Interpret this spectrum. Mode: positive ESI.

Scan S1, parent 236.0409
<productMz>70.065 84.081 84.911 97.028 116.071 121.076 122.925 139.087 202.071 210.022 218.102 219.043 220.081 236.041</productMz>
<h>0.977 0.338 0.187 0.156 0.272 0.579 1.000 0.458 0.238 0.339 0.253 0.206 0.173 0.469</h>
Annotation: Ion formula probably C6H12KN3NaO3+. Another ion of the same compound would help confirm this. Much of the strong signal is not assigned to this ion. RT = 14 s

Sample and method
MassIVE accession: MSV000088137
